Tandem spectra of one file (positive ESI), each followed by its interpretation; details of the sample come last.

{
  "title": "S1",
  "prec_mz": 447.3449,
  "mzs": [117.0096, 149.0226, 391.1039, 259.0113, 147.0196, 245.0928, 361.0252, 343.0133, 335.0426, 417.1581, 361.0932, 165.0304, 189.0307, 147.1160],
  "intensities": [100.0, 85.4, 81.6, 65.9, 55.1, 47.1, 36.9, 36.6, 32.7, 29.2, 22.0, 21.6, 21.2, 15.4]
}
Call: Best ion formula, uncertain: C28H47O4+. Another ion of the same compound would help confirm this. Retention time: 30.0 min.

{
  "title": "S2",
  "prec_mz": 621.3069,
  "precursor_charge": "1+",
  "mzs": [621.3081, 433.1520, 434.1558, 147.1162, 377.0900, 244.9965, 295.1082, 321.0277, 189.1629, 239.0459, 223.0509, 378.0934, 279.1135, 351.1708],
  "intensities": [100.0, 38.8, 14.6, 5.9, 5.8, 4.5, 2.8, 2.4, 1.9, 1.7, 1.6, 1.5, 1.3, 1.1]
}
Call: Ion C33H51O7P2+, likely [M+H]+ of C33H50O7P2; structure open. This scan alone may not settle the call. Estimated probability 0.89. Retention time: 30.3 min.
Possible structures for C33H50O7P2 [M+H]+ (probability): CC(C)(C)c1ccc(OP2OCC3(CO2)COP(=O)(Oc2ccc(C(C)(C)C)cc2C(C)(C)C)OC3)c(C(C)(C)C)c1, p=0.29; CC(C)(C)c1ccc(OP2(=O)OCC3(CO2)COP(=O)(c2ccc(C(C)(C)C)cc2C(C)(C)C)OC3)c(C(C)(C)C)c1 (in silico), p=0.03; something else, p=0.68

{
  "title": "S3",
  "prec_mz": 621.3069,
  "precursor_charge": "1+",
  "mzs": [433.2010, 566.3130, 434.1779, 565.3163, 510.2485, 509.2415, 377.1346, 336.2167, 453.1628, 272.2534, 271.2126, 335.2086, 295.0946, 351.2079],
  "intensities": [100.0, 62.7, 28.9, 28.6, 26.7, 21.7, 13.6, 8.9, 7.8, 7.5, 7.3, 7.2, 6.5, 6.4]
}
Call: Ion formula C33H51O7P2+; adduct and structure open. This scan alone may not settle the call. Retention time: 30.3 min.

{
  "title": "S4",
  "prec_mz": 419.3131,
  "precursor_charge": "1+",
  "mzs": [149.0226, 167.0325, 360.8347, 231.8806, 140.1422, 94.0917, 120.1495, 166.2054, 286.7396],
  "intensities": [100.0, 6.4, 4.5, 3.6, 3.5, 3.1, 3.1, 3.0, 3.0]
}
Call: Ion C26H43O4+, likely [M+H]+ of C26H42O4; structure open. Class: Benzene and substituted derivatives. Estimated probability 0.70. Retention time: 31.0 min.
Possible structures for C26H42O4 [M+H]+ (probability): Diisononyl phthalate, CC(C)CCCCCCOC(=O)c1ccccc1C(=O)OCCCCCCC(C)C, p=0.29; Dinonyl phthalate, CCCCCCCCCOC(=O)c1ccccc1C(=O)OCCCCCCCCC, p=0.06; Octyl decyl phthalate, CCCCCCCCCCOC(=O)c1ccccc1C(=O)OCCCCCCCC, p=0.05; 2-(2-methylheptadecan-9-yloxycarbonyl)benzoic acid, CCCCCCCCC(CCCCCCC(C)C)OC(=O)c1ccccc1C(=O)O, p=0.03; something else, p=0.57

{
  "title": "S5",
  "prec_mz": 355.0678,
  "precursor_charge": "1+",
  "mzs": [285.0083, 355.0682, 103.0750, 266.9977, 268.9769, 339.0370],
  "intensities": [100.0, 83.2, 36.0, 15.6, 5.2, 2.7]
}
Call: Reads as siloxane background ion. Estimated probability 0.95. Retention time: 31.0 min.

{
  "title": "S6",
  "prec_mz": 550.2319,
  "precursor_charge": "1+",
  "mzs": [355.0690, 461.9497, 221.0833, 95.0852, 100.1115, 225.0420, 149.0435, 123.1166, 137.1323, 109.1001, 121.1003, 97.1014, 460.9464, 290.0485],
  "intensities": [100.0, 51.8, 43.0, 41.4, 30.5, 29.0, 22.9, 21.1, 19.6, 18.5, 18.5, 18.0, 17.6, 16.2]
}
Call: Small ions: 137.1323 C10H17+, 123.1166 C9H15+, 109.1001 C8H13+, 100.1115 C6H14N+, 95.0852 C7H11+. Retention time: 31.0 min.

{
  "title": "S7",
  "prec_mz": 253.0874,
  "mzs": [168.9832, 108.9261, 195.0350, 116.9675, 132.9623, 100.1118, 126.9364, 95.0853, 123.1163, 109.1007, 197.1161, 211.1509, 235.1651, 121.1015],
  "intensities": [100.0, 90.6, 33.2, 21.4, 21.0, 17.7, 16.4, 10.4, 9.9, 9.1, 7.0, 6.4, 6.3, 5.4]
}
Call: Small ions: 123.1163 C9H15+, 109.1007 C8H13+, 95.0853 C7H11+. Retention time: 31.1 min.

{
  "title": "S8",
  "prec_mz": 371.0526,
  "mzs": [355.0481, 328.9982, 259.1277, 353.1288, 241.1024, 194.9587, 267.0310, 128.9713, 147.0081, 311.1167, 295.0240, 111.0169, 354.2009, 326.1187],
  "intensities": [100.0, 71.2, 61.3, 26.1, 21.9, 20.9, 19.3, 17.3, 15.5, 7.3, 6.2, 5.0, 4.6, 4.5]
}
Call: Reads as metal adduct ion. This scan alone may not settle the call. Estimated probability 0.74. Retention time: 31.2 min.

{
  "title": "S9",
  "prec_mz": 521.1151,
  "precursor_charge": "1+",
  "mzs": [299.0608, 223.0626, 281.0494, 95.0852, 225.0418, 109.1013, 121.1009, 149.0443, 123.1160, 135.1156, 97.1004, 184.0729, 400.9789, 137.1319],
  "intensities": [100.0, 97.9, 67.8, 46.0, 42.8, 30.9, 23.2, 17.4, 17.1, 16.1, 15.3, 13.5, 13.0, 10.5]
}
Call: Small ions: 135.1156 C10H15+, 123.1160 C9H15+, 121.1009 C9H13+, 109.1013 C8H13+, 95.0852 C7H11+. Retention time: 31.3 min.

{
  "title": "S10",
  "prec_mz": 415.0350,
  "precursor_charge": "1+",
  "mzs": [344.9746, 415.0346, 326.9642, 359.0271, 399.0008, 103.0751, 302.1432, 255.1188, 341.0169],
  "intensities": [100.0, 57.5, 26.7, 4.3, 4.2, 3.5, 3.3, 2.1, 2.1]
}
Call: Reads as inorganic or metal-containing ion. Estimated probability 0.80. Retention time: 31.5 min.

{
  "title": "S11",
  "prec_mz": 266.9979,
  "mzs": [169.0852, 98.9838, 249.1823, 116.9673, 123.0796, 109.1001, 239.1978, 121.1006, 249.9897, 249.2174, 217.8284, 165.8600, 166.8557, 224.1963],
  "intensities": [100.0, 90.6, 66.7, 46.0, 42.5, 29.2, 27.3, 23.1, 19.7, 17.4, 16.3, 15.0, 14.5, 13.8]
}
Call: No confident match or formula. Retention time: 31.6 min.

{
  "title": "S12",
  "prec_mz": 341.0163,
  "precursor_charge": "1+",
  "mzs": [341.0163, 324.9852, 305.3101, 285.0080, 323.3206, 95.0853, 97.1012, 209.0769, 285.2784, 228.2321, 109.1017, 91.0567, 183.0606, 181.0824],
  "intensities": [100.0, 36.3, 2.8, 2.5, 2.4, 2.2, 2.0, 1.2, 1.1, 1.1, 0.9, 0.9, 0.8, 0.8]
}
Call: Small ions: 97.1012 C7H13+, 95.0853 C7H11+. Retention time: 31.7 min.

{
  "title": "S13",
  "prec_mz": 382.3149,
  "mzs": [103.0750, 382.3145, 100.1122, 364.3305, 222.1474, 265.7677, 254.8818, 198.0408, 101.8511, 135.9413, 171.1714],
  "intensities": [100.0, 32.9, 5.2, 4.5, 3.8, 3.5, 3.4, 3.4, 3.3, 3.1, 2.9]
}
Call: Small ions: 100.1122 C6H14N+. Retention time: 31.8 min.

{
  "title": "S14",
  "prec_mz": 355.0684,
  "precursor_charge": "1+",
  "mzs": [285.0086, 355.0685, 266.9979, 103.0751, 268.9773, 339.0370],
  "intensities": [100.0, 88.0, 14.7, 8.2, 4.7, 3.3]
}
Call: Reads as siloxane background ion. Estimated probability 0.95. Retention time: 32.1 min.

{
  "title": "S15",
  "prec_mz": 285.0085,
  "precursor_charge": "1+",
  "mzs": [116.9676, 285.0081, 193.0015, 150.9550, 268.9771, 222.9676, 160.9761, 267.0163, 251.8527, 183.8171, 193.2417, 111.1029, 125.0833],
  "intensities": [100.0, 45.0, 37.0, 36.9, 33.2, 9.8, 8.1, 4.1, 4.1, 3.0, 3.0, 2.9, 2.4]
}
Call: Reads as inorganic or metal-containing ion. Estimated probability 0.80. Retention time: 32.2 min.

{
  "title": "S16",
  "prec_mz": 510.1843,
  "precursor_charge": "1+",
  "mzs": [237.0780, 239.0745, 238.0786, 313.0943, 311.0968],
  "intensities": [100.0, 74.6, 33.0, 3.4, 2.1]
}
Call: Ranked ion formulas (unconfirmed): C26H28N3O8+ (score 0.09, explains 95%). Retention time: 32.2 min.

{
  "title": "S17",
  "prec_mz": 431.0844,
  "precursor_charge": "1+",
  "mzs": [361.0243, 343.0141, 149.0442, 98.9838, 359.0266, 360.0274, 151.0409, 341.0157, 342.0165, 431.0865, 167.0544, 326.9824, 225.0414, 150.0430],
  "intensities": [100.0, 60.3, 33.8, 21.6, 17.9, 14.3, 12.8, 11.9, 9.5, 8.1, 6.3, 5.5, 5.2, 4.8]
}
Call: Reads as metal adduct ion. Estimated probability 0.54. Retention time: 32.2 min.

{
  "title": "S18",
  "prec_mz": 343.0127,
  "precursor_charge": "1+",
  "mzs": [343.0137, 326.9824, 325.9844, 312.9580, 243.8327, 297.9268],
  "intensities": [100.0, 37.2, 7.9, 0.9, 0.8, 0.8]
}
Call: Reads as inorganic or metal-containing ion. Estimated probability 0.80. Retention time: 32.3 min.

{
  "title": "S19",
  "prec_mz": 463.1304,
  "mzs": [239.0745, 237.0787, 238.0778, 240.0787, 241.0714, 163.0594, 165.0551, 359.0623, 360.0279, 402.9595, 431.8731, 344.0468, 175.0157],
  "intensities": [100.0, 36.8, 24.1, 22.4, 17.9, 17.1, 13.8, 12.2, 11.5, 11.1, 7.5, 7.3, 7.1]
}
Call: Ranked ion formulas (unconfirmed): C16H28KN2O11+ (score 0.17, explains 83%). Retention time: 32.5 min.

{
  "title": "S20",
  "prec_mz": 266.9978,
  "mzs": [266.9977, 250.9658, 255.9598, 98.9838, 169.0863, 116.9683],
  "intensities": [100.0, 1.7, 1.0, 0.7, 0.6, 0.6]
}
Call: Reads as inorganic or metal-containing ion. Estimated probability 0.65. Retention time: 32.6 min.

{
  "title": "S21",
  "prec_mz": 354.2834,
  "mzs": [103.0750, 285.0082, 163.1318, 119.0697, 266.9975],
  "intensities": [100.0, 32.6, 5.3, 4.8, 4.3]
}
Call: Best ion formula, uncertain: C17H40NO6+. Estimated probability 0.68. Retention time: 32.7 min.
Possible structures for C17H36O6 [M+NH4]+ (probability): CCCCOCCOCCOCOCCOCCOCCCC, p=0.31; something else, p=0.69

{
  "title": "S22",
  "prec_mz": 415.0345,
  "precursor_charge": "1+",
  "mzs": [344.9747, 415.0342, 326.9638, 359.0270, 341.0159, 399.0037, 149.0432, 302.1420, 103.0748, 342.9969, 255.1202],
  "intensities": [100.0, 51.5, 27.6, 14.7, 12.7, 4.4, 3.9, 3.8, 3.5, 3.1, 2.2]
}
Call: Reads as inorganic or metal-containing ion. Estimated probability 0.80. Retention time: 32.7 min.

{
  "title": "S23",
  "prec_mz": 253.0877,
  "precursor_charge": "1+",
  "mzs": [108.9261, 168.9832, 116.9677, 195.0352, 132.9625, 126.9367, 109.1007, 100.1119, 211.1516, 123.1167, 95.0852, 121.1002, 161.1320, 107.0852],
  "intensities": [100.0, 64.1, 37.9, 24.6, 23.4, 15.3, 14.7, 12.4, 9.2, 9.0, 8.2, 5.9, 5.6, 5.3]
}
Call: Small ions: 161.1320 C12H17+, 123.1167 C9H15+, 121.1002 C9H13+, 109.1007 C8H13+, 95.0852 C7H11+. Retention time: 32.7 min.

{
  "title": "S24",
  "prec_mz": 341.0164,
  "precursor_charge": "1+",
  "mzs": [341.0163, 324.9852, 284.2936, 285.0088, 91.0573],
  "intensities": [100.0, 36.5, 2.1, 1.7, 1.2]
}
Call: Ranked ion formulas (unconfirmed): C14H14ClN2O2S2+ (score 0.30, explains 74%). Retention time: 32.8 min.

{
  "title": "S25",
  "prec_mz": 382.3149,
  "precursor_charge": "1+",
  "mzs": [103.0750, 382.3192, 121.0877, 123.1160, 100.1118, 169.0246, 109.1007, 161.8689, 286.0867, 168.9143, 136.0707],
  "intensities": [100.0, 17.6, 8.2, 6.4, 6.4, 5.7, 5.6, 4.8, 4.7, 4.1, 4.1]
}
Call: Small ions: 123.1160 C9H15+, 109.1007 C8H13+, 100.1118 C6H14N+. Retention time: 33.0 min.

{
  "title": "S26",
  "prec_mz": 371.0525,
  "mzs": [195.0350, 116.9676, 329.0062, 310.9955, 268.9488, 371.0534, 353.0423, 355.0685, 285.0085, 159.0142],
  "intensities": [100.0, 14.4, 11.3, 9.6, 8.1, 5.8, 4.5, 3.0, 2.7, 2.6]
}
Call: Reads as metal adduct ion. This scan alone may not settle the call. Estimated probability 0.76. Retention time: 33.3 min.

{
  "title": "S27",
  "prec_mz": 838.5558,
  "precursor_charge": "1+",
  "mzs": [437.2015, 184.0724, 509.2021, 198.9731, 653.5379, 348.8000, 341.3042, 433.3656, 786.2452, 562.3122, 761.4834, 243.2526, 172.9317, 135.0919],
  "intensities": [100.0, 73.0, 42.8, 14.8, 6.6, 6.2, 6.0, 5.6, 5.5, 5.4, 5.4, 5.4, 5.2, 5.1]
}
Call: Ion C46H81NO10P+, likely [M]+ of C46H81NO10P; structure open. Class: Glycerophospholipids. Estimated probability 0.70. Retention time: 33.6 min.

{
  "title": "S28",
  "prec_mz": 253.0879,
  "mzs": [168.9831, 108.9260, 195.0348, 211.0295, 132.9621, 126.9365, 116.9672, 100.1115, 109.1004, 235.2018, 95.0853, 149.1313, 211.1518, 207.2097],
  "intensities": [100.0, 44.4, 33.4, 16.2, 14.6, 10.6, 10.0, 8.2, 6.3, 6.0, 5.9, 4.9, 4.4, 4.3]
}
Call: Small ions: 109.1004 C8H13+, 95.0853 C7H11+. Retention time: 33.7 min.

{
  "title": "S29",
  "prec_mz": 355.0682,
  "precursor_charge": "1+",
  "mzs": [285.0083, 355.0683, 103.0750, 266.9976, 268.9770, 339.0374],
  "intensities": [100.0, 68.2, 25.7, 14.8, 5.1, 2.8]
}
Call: Reads as siloxane background ion. Estimated probability 0.95. Retention time: 33.7 min.

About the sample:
Sample origin: Mus musculus
Mass spectrometer: LTQ Orbitrap Velos Pro
Material: lung
Method: lipidomics LC-MS/MS positive mode, LTQ Orbitrap Velos Pro
Time: 2 days
Study: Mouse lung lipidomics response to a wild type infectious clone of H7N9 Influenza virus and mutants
